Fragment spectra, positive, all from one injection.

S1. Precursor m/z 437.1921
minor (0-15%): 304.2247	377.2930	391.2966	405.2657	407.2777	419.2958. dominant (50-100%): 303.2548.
Best ion formula, uncertain: C24H30NaO6+. Another ion of the same compound would help confirm this. Some main peaks are unassigned, so the spectrum may be mixed. Retention 688 s.

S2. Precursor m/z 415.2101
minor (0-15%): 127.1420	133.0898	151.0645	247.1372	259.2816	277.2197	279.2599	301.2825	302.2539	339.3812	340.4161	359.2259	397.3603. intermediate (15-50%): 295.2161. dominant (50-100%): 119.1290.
Best ion formula, uncertain: C24H31O6+. This scan alone may not settle the call. Some main peaks are unassigned, so the spectrum may be mixed. Retention 698 s.

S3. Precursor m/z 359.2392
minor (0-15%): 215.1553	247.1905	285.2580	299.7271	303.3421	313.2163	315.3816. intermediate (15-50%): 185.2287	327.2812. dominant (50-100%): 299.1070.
Reads as siloxane background ion. This scan alone may not settle the call. Estimated probability 0.93. Retention 711 s.

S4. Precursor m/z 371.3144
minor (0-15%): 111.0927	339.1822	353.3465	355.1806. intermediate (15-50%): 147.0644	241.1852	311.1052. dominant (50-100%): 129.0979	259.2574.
Best ion formula, uncertain: C22H43O4+. This scan alone may not settle the call. Some main peaks are unassigned, so the spectrum may be mixed. Retention 704 s.

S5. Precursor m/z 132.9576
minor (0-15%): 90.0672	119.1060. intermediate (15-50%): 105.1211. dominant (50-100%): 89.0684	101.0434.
Reads as inorganic or metal-containing ion. This scan alone may not settle the call. Estimated probability 0.69. Retention 690 s.

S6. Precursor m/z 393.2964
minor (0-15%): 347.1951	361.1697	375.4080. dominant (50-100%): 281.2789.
Best ion formula, uncertain: C22H42NaO4+. Another ion of the same compound would help confirm this. Retention 708 s.

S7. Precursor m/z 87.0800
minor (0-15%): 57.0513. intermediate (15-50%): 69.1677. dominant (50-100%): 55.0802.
The ion is C5H11O+. This scan alone may not settle the call. Some main peaks are unassigned, so the spectrum may be mixed. Retention 712 s.

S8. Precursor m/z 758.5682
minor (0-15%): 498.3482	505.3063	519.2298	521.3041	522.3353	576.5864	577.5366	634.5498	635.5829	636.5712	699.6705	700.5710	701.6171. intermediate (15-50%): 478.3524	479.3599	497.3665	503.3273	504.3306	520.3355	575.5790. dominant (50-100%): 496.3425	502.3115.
Best ion formula, uncertain: C42H81NO8P+. This scan alone may not settle the call. Estimated probability 0.65. Retention 710 s.

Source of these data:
Organism or sample type: Homo sapiens
Instrument: LTQ Orbitrap Velos (Thermo Scientific)
Sample: material: maternal plasma
Title: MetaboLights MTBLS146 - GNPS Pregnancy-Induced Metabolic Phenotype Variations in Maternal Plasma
